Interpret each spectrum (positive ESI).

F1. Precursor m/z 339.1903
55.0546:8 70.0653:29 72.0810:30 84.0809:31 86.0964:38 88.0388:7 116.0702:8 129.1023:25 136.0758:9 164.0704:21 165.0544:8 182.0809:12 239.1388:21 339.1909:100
C17H27N2O5+; most likely C17H26N2O5 as [M+H]+. No structure assigned. (p = 0.80). tR 1.9 min.
Annotated peaks: 55.0546 C4H7+; 70.0653 C4H8N+; 72.0810 C4H10N+; 84.0809 C5H10N+; 86.0964 C5H12N+; 88.0388 C3H6NO2+; 116.0702 C5H10NO2+; 129.1023 C6H13N2O+; 136.0758 C8H10NO+; 164.0704 C9H10NO2+; 165.0544 C9H9O3+; 182.0809 C9H12NO3+; 239.1388 C12H19N2O3+; 339.1909 precursor

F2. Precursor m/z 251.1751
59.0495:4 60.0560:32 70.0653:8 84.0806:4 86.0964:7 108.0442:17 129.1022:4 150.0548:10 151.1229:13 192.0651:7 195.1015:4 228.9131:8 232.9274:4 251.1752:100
Ion formula probably C14H23N2O2+. (p = 0.66). tR 1.9 min.
Annotated peaks: 59.0495 C3H7O+; 70.0653 C4H8N+; 84.0806 C5H10N+; 86.0964 C5H12N+; 108.0442 C6H6NO+; 129.1022 C6H13N2O+; 150.0548 C8H8NO2+; 151.1229 C9H15N2+; 251.1752 precursor

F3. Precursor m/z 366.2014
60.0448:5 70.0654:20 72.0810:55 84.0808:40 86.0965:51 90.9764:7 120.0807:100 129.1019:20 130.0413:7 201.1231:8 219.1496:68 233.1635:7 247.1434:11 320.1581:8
[M+H]+ of C18H27N3O5; a weak lead is Ser-Leu-Phe, CC(C)CC(NC(=O)C(N)CO)C(=O)NC(Cc1ccccc1)C(=O)O or something close to it. Class: Polypeptides. (p = 0.52). tR 1.7 min.
Annotated peaks: 60.0448 C2H6NO+; 70.0654 C4H8N+; 72.0810 C4H10N+; 84.0808 C5H10N+; 86.0965 C5H12N+; 120.0807 C8H10N+; 129.1019 C6H13N2O+; 201.1231 C9H17N2O3+; 219.1496 C13H19N2O+; 247.1434 C14H19N2O2+

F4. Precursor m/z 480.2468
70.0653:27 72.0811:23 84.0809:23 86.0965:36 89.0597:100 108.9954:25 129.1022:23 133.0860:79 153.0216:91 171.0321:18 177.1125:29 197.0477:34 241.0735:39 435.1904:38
Precursor loses C2H7N to 435.1904. By mass alone: 133.0860 C6H13O3+, 129.1022 C6H13N2O+, 89.0597 C4H9O2+, 86.0965 C5H12N+, 84.0809 C5H10N+, 72.0811 C4H10N+, 70.0653 C4H8N+. Often a marker: 133.0860 (polyethylene glycol unit), 89.0597 (polyethylene glycol unit), 86.0965 (leucine or isoleucine immonium); isomers are possible. tR 2.0 min.

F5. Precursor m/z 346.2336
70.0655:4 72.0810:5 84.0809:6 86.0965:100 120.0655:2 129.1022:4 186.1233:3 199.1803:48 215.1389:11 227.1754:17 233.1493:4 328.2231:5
[M+H]+ of C16H31N3O5; a weak lead is Leu-Leu-Thr, CC(C)CC(N)C(=O)NC(CC(C)C)C(=O)NC(C(=O)O)C(C)O or something close to it. Class: Polypeptides. (p = 0.51). tR 1.8 min.
Annotated peaks: 72.0810 C4H10N+; 84.0809 C5H10N+; 86.0965 C5H12N+; 199.1803 C11H23N2O+; 215.1389 C10H19N2O3+; 227.1754 C12H23N2O2+; 233.1493 C10H21N2O4+; 328.2231 C16H30N3O4+

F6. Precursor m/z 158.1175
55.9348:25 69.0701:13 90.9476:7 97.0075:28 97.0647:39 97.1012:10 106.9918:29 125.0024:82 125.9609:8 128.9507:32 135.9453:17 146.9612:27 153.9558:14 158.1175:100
Ion formula C8H16NO2+; adduct and structure open. Much of the strong signal is not assigned to this ion. tR 1.9 min.

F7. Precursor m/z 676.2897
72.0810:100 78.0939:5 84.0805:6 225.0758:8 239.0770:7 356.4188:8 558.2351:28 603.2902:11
By mass alone: 84.0805 C5H10N+, 72.0810 C4H10N+. tR 2.0 min.

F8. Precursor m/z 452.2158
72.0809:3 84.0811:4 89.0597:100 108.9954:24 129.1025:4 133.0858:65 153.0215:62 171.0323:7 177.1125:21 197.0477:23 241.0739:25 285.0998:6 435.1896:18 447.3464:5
[M+NH4]+ of C16H34O11S; best candidate, uncertain: O=S(=O)(O)CCOCCOCCOCCOCCOCCOCCOCCO. Class: Organic sulfonic acids and derivatives. (p = 0.53). tR 2.0 min.
Annotated peaks: 89.0597 C4H9O2+; 108.9954 C2H5O3S+; 133.0858 C6H13O3+; 153.0215 C4H9O4S+; 171.0323 C4H11O5S+; 177.1125 C8H17O4+; 197.0477 C6H13O5S+; 241.0739 C8H17O6S+; 435.1896 C16H35O11S+
Ranked candidates for C16H34O11S [M+NH4]+: O=S(=O)(O)CCOCCOCCOCCOCCOCCOCCOCCO (53%); other (47%)

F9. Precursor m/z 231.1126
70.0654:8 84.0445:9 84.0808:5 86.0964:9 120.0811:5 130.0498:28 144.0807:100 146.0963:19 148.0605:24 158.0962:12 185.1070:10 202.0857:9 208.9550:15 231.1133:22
[M+H]+ of C13H14N2O2; a weak lead is Tetrahydroharman-3-carboxylic acid, CC1NC(C(=O)O)Cc2c1[nH]c1ccccc21 or something close to it. (p = 0.66). tR 1.7 min.
Annotated peaks: 70.0654 C4H8N+; 84.0445 C4H6NO+; 84.0808 C5H10N+; 120.0811 C8H10N+; 144.0807 C10H10N+; 146.0963 C10H12N+; 158.0962 C11H12N+; 185.1070 C12H13N2+; 202.0857 C12H12NO2+; 231.1133 precursor
Ranked candidates for C13H14N2O2 [M+H]+: Tetrahydroharman-3-carboxylic acid, CC1NC(C(=O)O)Cc2c1[nH]c1ccccc21 (45%); CC1c2c([nH]c3ccccc23)CNC1C(=O)O (4%); other (51%)

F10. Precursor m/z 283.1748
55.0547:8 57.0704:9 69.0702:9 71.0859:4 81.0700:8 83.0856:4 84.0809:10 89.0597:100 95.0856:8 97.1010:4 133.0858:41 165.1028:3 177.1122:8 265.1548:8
By mass alone: 89.0597 C4H9O2+, 84.0809 C5H10N+, 81.0700 C6H9+, 69.0702 C5H9+, 57.0704 C4H9+, 55.0547 C4H7+. Often a marker: 89.0597 (polyethylene glycol unit); isomers are possible. tR 1.7 min.

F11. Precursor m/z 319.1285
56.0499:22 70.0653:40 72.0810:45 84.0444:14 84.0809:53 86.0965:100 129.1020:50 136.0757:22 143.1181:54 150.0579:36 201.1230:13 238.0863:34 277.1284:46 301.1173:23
Ion formula probably C16H19N2O5+. This ion alone may not settle the call. (p = 0.56). tR 1.9 min.
Annotated peaks: 56.0499 C3H6N+; 70.0653 C4H8N+; 72.0810 C4H10N+; 84.0444 C4H6NO+; 84.0809 C5H10N+; 86.0965 C5H12N+; 129.1020 C6H13N2O+; 136.0757 C8H10NO+; 238.0863 C15H12NO2+; 301.1173 C16H17N2O4+

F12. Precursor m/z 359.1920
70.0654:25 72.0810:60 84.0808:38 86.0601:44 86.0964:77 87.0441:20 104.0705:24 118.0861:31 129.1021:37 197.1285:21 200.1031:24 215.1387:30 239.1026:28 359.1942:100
Ion formula probably C15H27N4O6+. (p = 0.53). tR 1.8 min.
Annotated peaks: 70.0654 C4H8N+; 72.0810 C4H10N+; 84.0808 C5H10N+; 86.0601 C4H8NO+; 86.0964 C5H12N+; 87.0441 C4H7O2+; 104.0705 C4H10NO2+; 118.0861 C5H12NO2+; 129.1021 C6H13N2O+; 197.1285 C10H17N2O2+; 200.1031 C8H14N3O3+; 215.1387 C10H19N2O3+; 239.1026 C11H15N2O4+; 359.1942 precursor

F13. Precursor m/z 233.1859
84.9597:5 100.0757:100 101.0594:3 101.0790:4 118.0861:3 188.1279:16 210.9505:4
C11H25N2O3+; most likely C11H21NO3 as [M+NH4]+. No structure assigned. (p = 0.84). tR 1.8 min.
Annotated peaks: 100.0757 C5H10NO+; 188.1279 C9H18NO3+

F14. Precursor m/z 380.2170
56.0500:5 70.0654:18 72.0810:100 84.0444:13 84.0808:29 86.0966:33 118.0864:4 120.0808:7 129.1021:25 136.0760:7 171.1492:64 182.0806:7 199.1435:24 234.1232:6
[M+H]+ of C19H29N3O5; a weak lead is Val-Val-Tyr, CC(C)C(N)C(=O)NC(C(=O)NC(Cc1ccc(O)cc1)C(=O)O)C(C)C or something close to it. Class: Polypeptides. (p = 0.69). tR 1.9 min.
Annotated peaks: 56.0500 C3H6N+; 70.0654 C4H8N+; 72.0810 C4H10N+; 84.0444 C4H6NO+; 84.0808 C5H10N+; 86.0966 C5H12N+; 118.0864 C5H12NO2+; 120.0808 C8H10N+; 129.1021 C6H13N2O+; 136.0760 C8H10NO+; 171.1492 C9H19N2O+; 182.0806 C9H12NO3+; 199.1435 C10H19N2O2+; 234.1232 C12H16N3O2+
Ranked candidates for C19H29N3O5 [M+H]+: Val-Val-Tyr, CC(C)C(N)C(=O)NC(C(=O)NC(Cc1ccc(O)cc1)C(=O)O)C(C)C (69%); other (31%)

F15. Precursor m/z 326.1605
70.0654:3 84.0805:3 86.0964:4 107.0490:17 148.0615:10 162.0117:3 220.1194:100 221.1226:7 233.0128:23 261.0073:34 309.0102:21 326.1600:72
Ion formula probably C17H20N5O2+. (p = 0.58). tR 1.8 min.
Annotated peaks: 107.0490 C7H7O+; 148.0615 C6H6N5+; 220.1194 C10H14N5O+; 326.1600 precursor
Ranked candidates for C17H19N5O2 [M+H]+: 4-[[[9-(oxan-2-yl)purin-6-yl]amino]methyl]phenol, Oc1ccc(CNc2ncnc3c2ncn3C2CCCCO2)cc1 (50%); other (50%)

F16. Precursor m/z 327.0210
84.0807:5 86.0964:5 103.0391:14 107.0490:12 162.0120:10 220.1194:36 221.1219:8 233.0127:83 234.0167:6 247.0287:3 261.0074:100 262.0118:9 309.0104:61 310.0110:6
[M+H]+ of C11H10N4O4S2; best candidate, uncertain: Hirudonucleodisulfide b, CSc1c(C(O)CO)sc2nc3[nH]c(=O)[nH]c(=O)c3nc12. (p = 0.56). tR 1.7 min.
Annotated peaks: 103.0391 C4H7O3+; 107.0490 C7H7O+; 162.0120 C7H4N3S+; 233.0127 C9H5N4O2S+; 309.0104 C11H9N4O3S2+
Ranked candidates for C11H10N4O4S2 [M+H]+: Hirudonucleodisulfide b, CSc1c(C(O)CO)sc2nc3[nH]c(=O)[nH]c(=O)c3nc12 (56%); other (44%)

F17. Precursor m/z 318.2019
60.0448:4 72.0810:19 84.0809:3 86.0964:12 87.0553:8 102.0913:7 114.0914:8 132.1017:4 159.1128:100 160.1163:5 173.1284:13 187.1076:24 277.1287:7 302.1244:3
[M+H]+ of C14H27N3O5; a weak lead is Ser-Val-Leu, CC(C)CC(NC(=O)C(NC(=O)C(N)CO)C(C)C)C(=O)O or something close to it. Class: Carboxylic acids and derivatives. (p = 0.52). tR 2.0 min.
Annotated peaks: 60.0448 C2H6NO+; 72.0810 C4H10N+; 86.0964 C5H12N+; 87.0553 C3H7N2O+; 102.0913 C5H12NO+; 114.0914 C6H12NO+; 132.1017 C6H14NO2+; 159.1128 C7H15N2O2+; 173.1284 C8H17N2O2+; 187.1076 C8H15N2O3+
Ranked candidates for C14H27N3O5 [M+H]+: Ser-Val-Ile, CCC(C)C(NC(=O)C(NC(=O)C(N)CO)C(C)C)C(=O)O (20%); Ser-Val-Leu, CC(C)CC(NC(=O)C(NC(=O)C(N)CO)C(C)C)C(=O)O (15%); Ser-Leu-Val, CC(C)CC(NC(=O)C(N)CO)C(=O)NC(C(=O)O)C(C)C (7%); other (58%)

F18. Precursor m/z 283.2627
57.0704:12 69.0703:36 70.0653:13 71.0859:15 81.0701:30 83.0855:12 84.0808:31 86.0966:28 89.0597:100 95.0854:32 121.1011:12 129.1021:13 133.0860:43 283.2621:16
By mass alone: 95.0854 C7H11+, 89.0597 C4H9O2+, 83.0855 C6H11+, 81.0701 C6H9+, 71.0859 C5H11+, 70.0653 C4H8N+, 69.0703 C5H9+, 57.0704 C4H9+. Often a marker: 89.0597 (polyethylene glycol unit); isomers are possible. tR 1.8 min.

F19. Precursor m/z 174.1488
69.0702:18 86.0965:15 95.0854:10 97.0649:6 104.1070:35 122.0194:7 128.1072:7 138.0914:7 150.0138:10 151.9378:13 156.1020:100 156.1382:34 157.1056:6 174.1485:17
Ion formula C9H20NO2+; adduct and structure open. tR 1.9 min.

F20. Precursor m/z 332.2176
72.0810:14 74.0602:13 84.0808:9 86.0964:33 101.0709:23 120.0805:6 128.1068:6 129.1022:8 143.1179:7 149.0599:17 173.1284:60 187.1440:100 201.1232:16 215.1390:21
C15H30N3O5+; most likely C15H29N3O5 as [M+H]+. No structure assigned. (p = 0.97). tR 2.0 min.
Annotated peaks: 72.0810 C4H10N+; 74.0602 C3H8NO+; 84.0808 C5H10N+; 86.0964 C5H12N+; 101.0709 C4H9N2O+; 120.0805 C8H10N+; 128.1068 C7H14NO+; 129.1022 C6H13N2O+; 143.1179 C7H15N2O+; 149.0599 C9H9O2+; 173.1284 C8H17N2O2+; 187.1440 C9H19N2O2+; 201.1232 C9H17N2O3+; 215.1390 C10H19N2O3+
Ranked candidates for C15H29N3O5 [M+H]+: Thr-Val-Leu, CC(C)CC(NC(=O)C(NC(=O)C(N)C(C)O)C(C)C)C(=O)O (20%); Thr-Val-Ile, CCC(C)C(NC(=O)C(NC(=O)C(N)C(C)O)C(C)C)C(=O)O (14%); other (66%)

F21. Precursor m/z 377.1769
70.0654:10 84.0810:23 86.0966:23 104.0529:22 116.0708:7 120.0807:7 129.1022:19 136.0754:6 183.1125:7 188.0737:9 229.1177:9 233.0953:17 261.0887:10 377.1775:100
By mass alone: 120.0807 C8H10N+, 116.0708 C5H10NO2+, 86.0966 C5H12N+, 84.0810 C5H10N+, 70.0654 C4H8N+. Often a marker: 120.0807 (phenylalanine immonium), 86.0966 (leucine or isoleucine immonium), 84.0810 (lysine or pipecolate immonium); isomers are possible. tR 1.8 min.

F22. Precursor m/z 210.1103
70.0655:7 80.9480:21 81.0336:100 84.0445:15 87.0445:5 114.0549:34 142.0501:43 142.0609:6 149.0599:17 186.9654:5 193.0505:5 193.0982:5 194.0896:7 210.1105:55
By mass alone: 142.0609 C5H8N3O2+, 114.0549 C5H8NO2+, 87.0445 C4H7O2+, 84.0445 C4H6NO+, 70.0655 C4H8N+. tR 1.8 min.

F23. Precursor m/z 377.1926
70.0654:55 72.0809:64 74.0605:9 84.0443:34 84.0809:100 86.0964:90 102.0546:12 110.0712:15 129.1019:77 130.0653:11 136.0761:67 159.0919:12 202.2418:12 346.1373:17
By mass alone: 159.0919 C10H11N2+, 136.0761 C8H10NO+, 130.0653 C9H8N+, 110.0712 C5H8N3+, 102.0546 C4H8NO2+, 86.0964 C5H12N+, 84.0809 C5H10N+, 84.0443 C4H6NO+, 74.0605 C3H8NO+, 72.0809 C4H10N+, 70.0654 C4H8N+. Often a marker: 136.0761 (tyrosine immonium), 110.0712 (histidine immonium), 86.0964 (leucine or isoleucine immonium); isomers are possible. tR 1.9 min.

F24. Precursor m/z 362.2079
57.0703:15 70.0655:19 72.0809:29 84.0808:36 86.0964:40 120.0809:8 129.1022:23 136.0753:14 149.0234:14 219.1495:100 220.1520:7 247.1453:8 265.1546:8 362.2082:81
Ion formula probably C19H28N3O4+. (p = 0.66). tR 1.9 min.
Annotated peaks: 57.0703 C4H9+; 70.0655 C4H8N+; 72.0809 C4H10N+; 84.0808 C5H10N+; 86.0964 C5H12N+; 120.0809 C8H10N+; 129.1022 C6H13N2O+; 136.0753 C8H10NO+; 149.0234 C8H5O3+; 219.1495 C13H19N2O+; 247.1453 C14H19N2O2+; 265.1546 C14H21N2O3+; 362.2082 precursor
Ranked candidates for C19H27N3O4 [M+H]+: Phe-Val-Pro, CC(C)C(NC(=O)C(N)Cc1ccccc1)C(=O)N1CCCC1C(=O)O (5%); Val-Phe-Pro, CC(C)C(N)C(=O)NC(Cc1ccccc1)C(=O)N1CCCC1C(=O)O (5%); other (90%)

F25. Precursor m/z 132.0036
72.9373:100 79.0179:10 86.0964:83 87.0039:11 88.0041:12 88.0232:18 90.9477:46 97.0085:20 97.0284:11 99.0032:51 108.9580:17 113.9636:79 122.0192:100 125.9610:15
Unassigned. tR 2.0 min.

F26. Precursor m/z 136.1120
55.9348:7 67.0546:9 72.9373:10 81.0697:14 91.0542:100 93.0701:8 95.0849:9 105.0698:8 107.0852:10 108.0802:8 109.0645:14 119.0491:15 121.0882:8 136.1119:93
Ion formula C9H14N+; adduct and structure open. A better scan would help confirm this. (p = 0.98). tR 2.0 min.
Annotated peaks: 67.0546 C5H7+; 81.0697 C6H9+; 91.0542 C7H7+; 93.0701 C7H9+; 95.0849 C7H11+; 105.0698 C8H9+; 107.0852 C8H11+; 108.0802 C7H10N+; 136.1119 precursor

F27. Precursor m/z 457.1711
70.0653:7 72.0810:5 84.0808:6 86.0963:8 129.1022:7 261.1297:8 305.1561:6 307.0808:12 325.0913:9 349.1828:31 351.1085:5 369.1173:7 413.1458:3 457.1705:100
By mass alone: 129.1022 C6H13N2O+, 86.0963 C5H12N+, 84.0808 C5H10N+, 72.0810 C4H10N+, 70.0653 C4H8N+. Often a marker: 86.0963 (leucine or isoleucine immonium), 84.0808 (lysine or pipecolate immonium), 70.0653 (proline immonium); isomers are possible. tR 2.0 min.

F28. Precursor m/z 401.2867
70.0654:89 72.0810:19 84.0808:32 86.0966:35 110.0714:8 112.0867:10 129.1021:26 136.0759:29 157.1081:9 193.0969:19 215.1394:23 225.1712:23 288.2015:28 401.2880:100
[M+H]+ of C18H36N6O4; a weak lead is Ile-Arg-Leu, CCC(C)C(N)C(=O)NC(CCCN=C(N)N)C(=O)NC(CC(C)C)C(=O)O or something close to it. (p = 0.51). tR 1.9 min.
Annotated peaks: 70.0654 C4H8N+; 72.0810 C4H10N+; 84.0808 C5H10N+; 86.0966 C5H12N+; 110.0714 C5H8N3+; 112.0867 C5H10N3+; 129.1021 C6H13N2O+; 136.0759 C8H10NO+; 157.1081 C6H13N4O+; 193.0969 C10H13N2O2+; 215.1394 C10H19N2O3+; 225.1712 C11H21N4O+; 288.2015 C12H26N5O3+; 401.2880 precursor

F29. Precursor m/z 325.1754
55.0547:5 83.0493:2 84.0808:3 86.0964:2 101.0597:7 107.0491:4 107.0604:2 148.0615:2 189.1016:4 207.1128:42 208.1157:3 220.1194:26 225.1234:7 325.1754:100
Ion formula probably C16H25N2O5+. This ion alone may not settle the call. (p = 0.79). tR 1.9 min.
Annotated peaks: 55.0547 C4H7+; 83.0493 C5H7O+; 84.0808 C5H10N+; 86.0964 C5H12N+; 101.0597 C5H9O2+; 107.0491 C7H7O+; 107.0604 C6H7N2+; 189.1016 C11H13N2O+; 207.1128 C11H15N2O2+; 225.1234 C11H17N2O3+; 325.1754 precursor

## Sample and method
Organism or sample type: Homo sapiens
Mass spectrometer: Q Exactive
Method: C18 RP UHPLC positive, Q Exactive
Treatment: stored in buffer
Material: stool
Study: Neurogerm Core buffer-stored samples.
Keywords: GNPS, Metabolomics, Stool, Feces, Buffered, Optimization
